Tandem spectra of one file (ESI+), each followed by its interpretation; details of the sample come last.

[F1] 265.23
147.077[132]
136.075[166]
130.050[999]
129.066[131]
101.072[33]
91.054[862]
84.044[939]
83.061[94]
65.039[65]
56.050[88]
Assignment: Low-mass fragments fit 65.039 C5H5+, 56.050 C3H6N+. Formula: undetermined. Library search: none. Retention time: 428 s.

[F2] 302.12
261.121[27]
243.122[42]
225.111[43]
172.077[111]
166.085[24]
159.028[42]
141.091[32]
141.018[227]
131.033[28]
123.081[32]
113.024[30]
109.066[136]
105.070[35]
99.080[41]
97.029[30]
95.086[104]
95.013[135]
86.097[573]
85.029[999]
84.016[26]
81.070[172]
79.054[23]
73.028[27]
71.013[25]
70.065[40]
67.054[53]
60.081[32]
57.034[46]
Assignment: Low-mass fragments fit 95.086 C7H11+, 95.013 C5H3O2+, 86.097 C5H12N+, 85.029 C4H5O2+, 81.070 C6H9+, 67.054 C5H7+. Often a marker: 86.097 (leucine or isoleucine immonium), 85.029 (the acylcarnitine marker); isomers are possible. Formula: undetermined. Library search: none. Retention time: 453 s.

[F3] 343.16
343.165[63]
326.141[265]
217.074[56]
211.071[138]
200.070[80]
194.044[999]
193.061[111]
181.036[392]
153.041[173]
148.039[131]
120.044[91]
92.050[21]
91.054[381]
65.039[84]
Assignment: Low-mass fragments fit 91.054 C7H7+, 65.039 C5H5+. Often a marker: 91.054 (benzyl or tropylium); isomers are possible. Formula: undetermined. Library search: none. Retention time: 459 s.

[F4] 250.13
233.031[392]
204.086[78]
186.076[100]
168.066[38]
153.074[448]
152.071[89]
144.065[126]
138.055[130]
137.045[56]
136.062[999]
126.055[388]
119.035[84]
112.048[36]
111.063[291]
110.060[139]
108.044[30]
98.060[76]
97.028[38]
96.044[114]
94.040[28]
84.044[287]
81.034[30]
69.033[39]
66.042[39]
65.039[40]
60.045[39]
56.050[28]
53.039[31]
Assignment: Low-mass fragments fit 137.045 C5H5N4O+, 136.062 C5H6N5+, 98.060 C5H8NO+, 84.044 C4H6NO+. Often a marker: 136.062 (protonated adenine), 84.044 (glutamate or glutamine fragment); isomers are possible. Formula: undetermined. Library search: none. Retention time: 430 s.

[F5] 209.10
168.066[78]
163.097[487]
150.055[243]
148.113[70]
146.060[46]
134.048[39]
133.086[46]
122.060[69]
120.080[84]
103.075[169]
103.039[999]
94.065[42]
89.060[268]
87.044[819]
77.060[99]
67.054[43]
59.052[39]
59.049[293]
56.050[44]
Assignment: Low-mass fragments fit 148.113 C10H14N+, 103.075 C5H11O2+, 103.039 C4H7O3+, 89.060 C4H9O2+, 77.060 C3H9O2+, 59.049 C3H7O+. Often a marker: 89.060 (polyethylene glycol unit); isomers are possible. Formula: undetermined. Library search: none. Retention time: 452 s.

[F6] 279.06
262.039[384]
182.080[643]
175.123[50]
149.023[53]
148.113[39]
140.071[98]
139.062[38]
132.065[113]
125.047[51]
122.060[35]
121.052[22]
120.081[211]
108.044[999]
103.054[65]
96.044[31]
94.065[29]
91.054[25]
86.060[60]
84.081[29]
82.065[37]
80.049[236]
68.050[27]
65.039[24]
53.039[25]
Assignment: Low-mass fragments fit 140.071 C7H10NO2+, 132.065 C5H10NO3+, 120.081 C8H10N+, 108.044 C6H6NO+, 86.060 C4H8NO+, 80.049 C5H6N+. Often a marker: 120.081 (phenylalanine immonium); isomers are possible. Formula: undetermined. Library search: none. Retention time: 429 s.

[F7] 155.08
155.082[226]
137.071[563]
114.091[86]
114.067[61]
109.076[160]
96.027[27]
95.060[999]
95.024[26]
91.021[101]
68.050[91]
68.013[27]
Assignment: Low-mass fragments fit 137.071 C7H9N2O+, 109.076 C6H9N2+, 95.060 C5H7N2+, 68.050 C4H6N+. Formula: undetermined. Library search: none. Retention time: 445 s.

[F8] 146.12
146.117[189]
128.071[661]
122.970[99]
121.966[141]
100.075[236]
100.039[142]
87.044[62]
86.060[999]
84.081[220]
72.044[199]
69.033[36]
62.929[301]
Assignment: Formula: undetermined. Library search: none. Retention time: 466 s.

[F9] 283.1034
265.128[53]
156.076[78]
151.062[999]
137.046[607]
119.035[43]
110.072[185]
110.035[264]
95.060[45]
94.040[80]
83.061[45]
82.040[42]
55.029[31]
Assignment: Low-mass fragments fit 137.046 C5H5N4O+, 110.072 C5H8N3+, 110.035 C4H4N3O+, 94.040 C4H4N3+. Often a marker: 110.072 (histidine immonium); isomers are possible. Formula: undetermined. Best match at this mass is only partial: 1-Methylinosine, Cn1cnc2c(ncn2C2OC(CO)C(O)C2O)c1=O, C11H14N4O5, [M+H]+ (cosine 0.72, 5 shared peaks). Retention time: 452 s.

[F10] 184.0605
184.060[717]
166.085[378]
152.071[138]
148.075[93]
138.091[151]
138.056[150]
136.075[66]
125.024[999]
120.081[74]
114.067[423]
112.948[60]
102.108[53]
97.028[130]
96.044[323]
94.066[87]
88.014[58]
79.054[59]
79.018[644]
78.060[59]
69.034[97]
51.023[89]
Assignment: Low-mass fragments fit 152.071 C8H10NO2+, 138.056 C7H8NO2+, 136.075 C8H10NO+, 97.028 C5H5O2+, 96.044 C5H6NO+, 79.054 C6H7+, 79.018 C5H3O+, 69.034 C4H5O+, 51.023 C4H3+. Formula: undetermined. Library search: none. Retention time: 446 s.

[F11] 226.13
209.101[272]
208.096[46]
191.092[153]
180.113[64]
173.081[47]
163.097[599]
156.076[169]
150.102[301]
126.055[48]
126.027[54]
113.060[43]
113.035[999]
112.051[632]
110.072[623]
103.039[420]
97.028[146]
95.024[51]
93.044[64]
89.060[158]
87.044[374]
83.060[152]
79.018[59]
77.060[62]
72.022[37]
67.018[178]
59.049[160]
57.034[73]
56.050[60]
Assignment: Low-mass fragments fit 163.097 C7H15O4+, 113.035 C4H5N2O2+, 110.072 C5H8N3+, 95.024 C4H3N2O+, 93.044 C5H5N2+, 89.060 C4H9O2+, 83.060 C4H7N2+, 77.060 C3H9O2+, 59.049 C3H7O+, 56.050 C3H6N+. Often a marker: 110.072 (histidine immonium), 89.060 (polyethylene glycol unit); isomers are possible. Formula: undetermined. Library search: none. Retention time: 449 s.

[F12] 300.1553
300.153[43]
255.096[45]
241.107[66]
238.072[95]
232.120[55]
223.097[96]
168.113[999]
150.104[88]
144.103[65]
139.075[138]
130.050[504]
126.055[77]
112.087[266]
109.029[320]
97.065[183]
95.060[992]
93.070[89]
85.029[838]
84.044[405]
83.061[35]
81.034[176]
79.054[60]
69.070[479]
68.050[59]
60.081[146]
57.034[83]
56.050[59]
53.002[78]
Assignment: Low-mass fragments fit 168.113 C8H14N3O+, 130.050 C5H8NO3+, 126.055 C6H8NO2+, 112.087 C5H10N3+, 109.029 C6H5O2+, 97.065 C6H9O+, 95.060 C5H7N2+, 93.070 C7H9+, 85.029 C4H5O2+, 84.044 C4H6NO+, 81.034 C5H5O+, 79.054 C6H7+, 69.070 C5H9+, 68.050 C4H6N+, 60.081 C3H10N+, 57.034 C3H5O+, 56.050 C3H6N+. Often a marker: 85.029 (the acylcarnitine marker), 84.044 (glutamate or glutamine fragment); isomers are possible. Formula: undetermined. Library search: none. Retention time: 435 s.

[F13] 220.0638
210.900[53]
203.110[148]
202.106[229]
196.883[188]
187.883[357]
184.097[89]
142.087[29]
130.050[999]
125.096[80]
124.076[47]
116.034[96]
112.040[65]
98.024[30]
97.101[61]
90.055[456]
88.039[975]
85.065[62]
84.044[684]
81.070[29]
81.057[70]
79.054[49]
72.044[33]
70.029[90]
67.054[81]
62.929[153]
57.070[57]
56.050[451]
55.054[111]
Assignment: Low-mass fragments fit 130.050 C5H8NO3+, 125.096 C8H13O+, 116.034 C4H6NO3+, 112.040 C5H6NO2+, 97.101 C7H13+, 90.055 C3H8NO2+, 88.039 C3H6NO2+, 85.065 C5H9O+, 84.044 C4H6NO+, 70.029 C3H4NO+, 67.054 C5H7+, 57.070 C4H9+, 56.050 C3H6N+, 55.054 C4H7+. Often a marker: 84.044 (glutamate or glutamine fragment); isomers are possible. Formula: undetermined. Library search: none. Retention time: 453 s.

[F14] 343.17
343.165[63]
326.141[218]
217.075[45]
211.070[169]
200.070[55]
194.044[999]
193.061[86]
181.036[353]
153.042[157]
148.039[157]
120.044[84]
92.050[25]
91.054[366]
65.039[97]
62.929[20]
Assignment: Low-mass fragments fit 91.054 C7H7+, 65.039 C5H5+. Often a marker: 91.054 (benzyl or tropylium); isomers are possible. Formula: undetermined. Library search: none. Retention time: 443 s.

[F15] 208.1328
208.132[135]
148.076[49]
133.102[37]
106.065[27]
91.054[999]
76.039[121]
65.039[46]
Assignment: Low-mass fragments fit 91.054 C7H7+, 76.039 C2H6NO2+. Often a marker: 91.054 (benzyl or tropylium); isomers are possible. Formula: undetermined. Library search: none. Retention time: 428 s.

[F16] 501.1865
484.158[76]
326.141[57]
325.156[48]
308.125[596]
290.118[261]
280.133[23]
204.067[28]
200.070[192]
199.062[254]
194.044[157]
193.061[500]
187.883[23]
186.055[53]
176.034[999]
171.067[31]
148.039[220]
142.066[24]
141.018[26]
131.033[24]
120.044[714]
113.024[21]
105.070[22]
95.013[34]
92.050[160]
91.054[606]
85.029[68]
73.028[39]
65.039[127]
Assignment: Low-mass fragments fit 120.044 C7H6NO+, 92.050 C6H6N+, 91.054 C7H7+, 85.029 C4H5O2+, 65.039 C5H5+. Often a marker: 91.054 (benzyl or tropylium); isomers are possible. Formula: undetermined. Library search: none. Retention time: 427 s.

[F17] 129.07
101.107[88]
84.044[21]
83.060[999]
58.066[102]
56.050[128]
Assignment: Formula: undetermined. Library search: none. Retention time: 428 s.

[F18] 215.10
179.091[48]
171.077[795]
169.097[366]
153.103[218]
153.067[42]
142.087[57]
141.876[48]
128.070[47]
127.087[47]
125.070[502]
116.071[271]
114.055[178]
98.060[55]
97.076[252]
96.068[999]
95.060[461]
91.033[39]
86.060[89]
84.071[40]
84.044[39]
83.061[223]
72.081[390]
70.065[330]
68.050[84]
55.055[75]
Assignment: Low-mass fragments fit 171.077 C7H11N2O3+, 116.071 C5H10NO2+, 86.060 C4H8NO+, 72.081 C4H10N+, 70.065 C4H8N+, 55.055 C4H7+. Often a marker: 70.065 (proline immonium); isomers are possible. Formula: undetermined. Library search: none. Retention time: 447 s.

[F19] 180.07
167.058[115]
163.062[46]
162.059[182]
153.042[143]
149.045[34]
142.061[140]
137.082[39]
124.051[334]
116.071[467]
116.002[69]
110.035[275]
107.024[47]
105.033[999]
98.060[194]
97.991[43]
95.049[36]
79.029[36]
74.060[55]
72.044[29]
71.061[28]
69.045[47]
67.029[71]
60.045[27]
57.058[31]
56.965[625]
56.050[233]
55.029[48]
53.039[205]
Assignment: Low-mass fragments fit 116.071 C5H10NO2+, 74.060 C3H8NO+, 56.050 C3H6N+. Formula: undetermined. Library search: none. Retention time: 459 s.

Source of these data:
Source: Homo sapiens
MS platform: Q Exactive
Run details: material: urine; clinical group: resistant hypertension patients; extract: chloroform/methanol/water (1:3:1); smoking: NonSmoker; method: pHILIC, Q Exactive, positive mode MS/MS
Study: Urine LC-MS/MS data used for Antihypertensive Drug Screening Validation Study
